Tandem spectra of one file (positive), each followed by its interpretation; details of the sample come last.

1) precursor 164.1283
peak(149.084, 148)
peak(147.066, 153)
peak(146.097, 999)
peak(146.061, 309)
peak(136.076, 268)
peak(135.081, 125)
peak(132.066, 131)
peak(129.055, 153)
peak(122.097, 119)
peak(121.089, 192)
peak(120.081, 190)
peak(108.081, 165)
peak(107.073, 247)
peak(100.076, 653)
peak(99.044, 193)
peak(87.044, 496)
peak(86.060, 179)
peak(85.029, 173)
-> Tentative composition C7H18NO3+. A better scan would help confirm this. Retention time: 0.7 min.

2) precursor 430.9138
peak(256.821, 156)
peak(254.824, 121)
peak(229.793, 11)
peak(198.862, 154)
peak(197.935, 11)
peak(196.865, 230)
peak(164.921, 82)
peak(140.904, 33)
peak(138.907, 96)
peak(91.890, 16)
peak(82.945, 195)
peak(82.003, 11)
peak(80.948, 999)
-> Likely inorganic or metal-containing ion. Estimated probability 0.80. Retention time: 0.6 min.

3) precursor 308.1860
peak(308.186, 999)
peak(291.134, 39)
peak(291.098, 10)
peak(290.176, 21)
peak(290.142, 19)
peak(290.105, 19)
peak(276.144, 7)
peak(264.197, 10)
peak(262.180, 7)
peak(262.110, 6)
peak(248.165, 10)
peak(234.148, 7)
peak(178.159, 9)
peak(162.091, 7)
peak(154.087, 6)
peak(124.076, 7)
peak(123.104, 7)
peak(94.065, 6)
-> Tentative composition C17H26NO4+. Estimated probability 0.55. Retention time: 0.7 min.
Peak assignments: 308.186: C17H26NO4+ precursor; 290.176: C17H24NO3+; 264.197: C16H26NO2+; 262.180: C16H24NO2+; 248.165: C15H22NO2+; 234.148: C14H20NO2+; 178.159: C12H20N+; 162.091: C10H12NO+; 154.087: C8H12NO2+; 124.076: C7H10NO+; 94.065: C6H8N+

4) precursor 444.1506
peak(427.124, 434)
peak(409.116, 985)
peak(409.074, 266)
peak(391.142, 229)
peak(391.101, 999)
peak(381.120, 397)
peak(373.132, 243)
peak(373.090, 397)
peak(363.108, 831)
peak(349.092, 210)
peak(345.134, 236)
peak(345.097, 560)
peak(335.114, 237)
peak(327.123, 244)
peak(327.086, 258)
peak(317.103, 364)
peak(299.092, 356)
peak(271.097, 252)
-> Likely formula C19H22O11 ([M+NH4]+, ion C19H26NO11+). Estimated probability 0.98. Retention time: 0.7 min.
Peak assignments: 427.124: C19H23O11+; 363.108: C18H19O8+; 349.092: C17H17O8+; 345.097: C18H17O7+; 335.114: C17H19O7+; 327.086: C18H15O6+; 317.103: C17H17O6+; 299.092: C17H15O5+; 271.097: C16H15O4+

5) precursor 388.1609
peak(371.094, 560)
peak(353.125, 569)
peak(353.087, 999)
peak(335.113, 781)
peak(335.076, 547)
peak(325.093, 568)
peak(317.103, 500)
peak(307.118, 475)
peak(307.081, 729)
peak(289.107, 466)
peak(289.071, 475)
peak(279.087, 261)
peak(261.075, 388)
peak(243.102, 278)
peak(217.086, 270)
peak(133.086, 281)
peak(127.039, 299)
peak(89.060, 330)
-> Likely formula C17H22O9 ([M+NH4]+, ion C17H26NO9+). Estimated probability 0.95. Retention time: 0.8 min.
Peak assignments: 353.125: C17H21O8+; 335.113: C17H19O7+; 325.093: C15H17O8+; 317.103: C17H17O6+; 307.118: C16H19O6+; 307.081: C15H15O7+; 289.107: C16H17O5+; 289.071: C15H13O6+; 279.087: C14H15O6+; 243.102: C15H15O3+; 133.086: C6H13O3+; 127.039: C6H7O3+; 89.060: C4H9O2+

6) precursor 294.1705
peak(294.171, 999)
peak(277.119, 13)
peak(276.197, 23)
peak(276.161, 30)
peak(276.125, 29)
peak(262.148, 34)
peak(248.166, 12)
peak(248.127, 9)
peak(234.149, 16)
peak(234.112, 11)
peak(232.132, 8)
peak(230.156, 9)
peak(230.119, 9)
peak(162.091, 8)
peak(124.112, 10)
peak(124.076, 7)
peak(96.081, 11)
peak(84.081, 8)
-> Tentative composition C16H24NO4+. Retention time: 0.7 min.

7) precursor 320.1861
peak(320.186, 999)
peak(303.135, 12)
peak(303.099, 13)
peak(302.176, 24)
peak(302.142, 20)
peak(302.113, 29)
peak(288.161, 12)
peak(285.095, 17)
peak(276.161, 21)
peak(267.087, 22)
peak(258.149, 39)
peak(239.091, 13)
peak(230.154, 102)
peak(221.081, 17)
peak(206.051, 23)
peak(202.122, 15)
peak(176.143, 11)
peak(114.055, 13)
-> Tentative composition C18H26NO4+. Estimated probability 0.85. Retention time: 0.8 min.
Peak assignments: 320.186: C18H26NO4+ precursor; 302.176: C18H24NO3+; 288.161: C17H22NO3+; 258.149: C16H20NO2+; 230.154: C15H20NO+; 221.081: C12H13O4+; 202.122: C13H16NO+; 176.143: C12H18N+; 114.055: C5H8NO2+

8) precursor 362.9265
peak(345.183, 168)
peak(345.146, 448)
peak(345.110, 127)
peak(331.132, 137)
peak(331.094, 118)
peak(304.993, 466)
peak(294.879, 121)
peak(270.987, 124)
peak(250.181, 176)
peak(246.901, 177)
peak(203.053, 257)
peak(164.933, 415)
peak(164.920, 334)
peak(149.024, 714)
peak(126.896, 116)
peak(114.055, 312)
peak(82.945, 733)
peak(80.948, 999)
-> Likely inorganic or metal-containing ion. Estimated probability 0.80. Retention time: 0.6 min.

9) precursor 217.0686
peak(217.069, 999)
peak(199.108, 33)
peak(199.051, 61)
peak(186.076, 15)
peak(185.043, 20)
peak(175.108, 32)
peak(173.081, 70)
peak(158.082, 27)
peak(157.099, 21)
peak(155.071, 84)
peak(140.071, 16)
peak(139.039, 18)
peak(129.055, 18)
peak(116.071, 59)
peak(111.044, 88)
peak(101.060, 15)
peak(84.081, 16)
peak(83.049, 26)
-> Mass differences fit CH4O to 185.043. Low-mass fragments fit 140.071 C7H10NO2+, 101.060 C5H9O2+. Retention time: 0.9 min.

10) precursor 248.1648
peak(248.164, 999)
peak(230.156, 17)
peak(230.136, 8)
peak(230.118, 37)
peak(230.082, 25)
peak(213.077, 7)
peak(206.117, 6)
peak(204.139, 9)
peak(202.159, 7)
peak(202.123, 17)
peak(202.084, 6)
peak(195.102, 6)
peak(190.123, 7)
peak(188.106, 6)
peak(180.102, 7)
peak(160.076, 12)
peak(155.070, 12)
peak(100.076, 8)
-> Tentative composition C15H22NO2+. Retention time: 0.7 min.

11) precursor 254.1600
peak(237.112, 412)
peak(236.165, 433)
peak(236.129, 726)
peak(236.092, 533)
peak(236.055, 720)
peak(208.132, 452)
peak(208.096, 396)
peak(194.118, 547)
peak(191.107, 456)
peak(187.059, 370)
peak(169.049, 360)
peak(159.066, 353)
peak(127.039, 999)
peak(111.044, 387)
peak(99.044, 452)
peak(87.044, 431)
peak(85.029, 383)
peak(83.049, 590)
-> Tentative composition C10H24NO6+. This spectrum alone may not be enough to confirm it. Retention time: 0.8 min.

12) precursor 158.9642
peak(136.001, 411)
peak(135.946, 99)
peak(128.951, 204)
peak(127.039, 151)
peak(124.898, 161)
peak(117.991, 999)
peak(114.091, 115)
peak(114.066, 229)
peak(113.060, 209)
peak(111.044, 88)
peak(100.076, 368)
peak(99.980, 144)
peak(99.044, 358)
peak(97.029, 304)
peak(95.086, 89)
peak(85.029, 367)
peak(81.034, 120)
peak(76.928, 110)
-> Likely inorganic or metal-containing ion. A better scan would help confirm this. Estimated probability 0.78. Retention time: 0.6 min.

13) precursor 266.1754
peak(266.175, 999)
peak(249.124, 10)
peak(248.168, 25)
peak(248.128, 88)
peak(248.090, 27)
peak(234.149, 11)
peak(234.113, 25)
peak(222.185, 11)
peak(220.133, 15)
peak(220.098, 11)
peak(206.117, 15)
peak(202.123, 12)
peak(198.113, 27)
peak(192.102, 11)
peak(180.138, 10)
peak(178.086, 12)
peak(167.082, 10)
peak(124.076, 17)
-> Ion formula C15H24NO3+; adduct and structure open. A better scan would help confirm this. Retention time: 0.7 min.

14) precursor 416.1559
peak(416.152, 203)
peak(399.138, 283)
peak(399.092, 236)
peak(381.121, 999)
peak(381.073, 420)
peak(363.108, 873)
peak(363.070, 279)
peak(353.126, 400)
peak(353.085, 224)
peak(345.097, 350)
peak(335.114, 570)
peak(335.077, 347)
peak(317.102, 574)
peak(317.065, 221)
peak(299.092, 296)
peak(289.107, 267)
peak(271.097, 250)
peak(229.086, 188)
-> Likely formula C18H22O10 ([M+NH4]+, ion C18H26NO10+). Estimated probability 0.98. Retention time: 0.8 min.
Peak assignments: 416.152: C18H26NO10+ precursor; 363.108: C18H19O8+; 345.097: C18H17O7+; 335.114: C17H19O7+; 335.077: C16H15O8+; 317.102: C17H17O6+; 317.065: C16H13O7+; 299.092: C17H15O5+; 289.107: C16H17O5+; 271.097: C16H15O4+

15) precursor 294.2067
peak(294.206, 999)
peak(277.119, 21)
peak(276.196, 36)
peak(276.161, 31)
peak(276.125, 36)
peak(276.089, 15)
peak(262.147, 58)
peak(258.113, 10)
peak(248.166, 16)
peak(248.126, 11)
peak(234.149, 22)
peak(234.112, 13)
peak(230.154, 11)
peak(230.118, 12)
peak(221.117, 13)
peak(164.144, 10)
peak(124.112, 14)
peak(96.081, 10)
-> Tentative composition C17H28NO3+. A better scan would help confirm this. Retention time: 0.7 min.

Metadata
Source given for the study: Ocean Environmental Samples
Acquired on: Q Exactive
Method: Q Exactive
Title: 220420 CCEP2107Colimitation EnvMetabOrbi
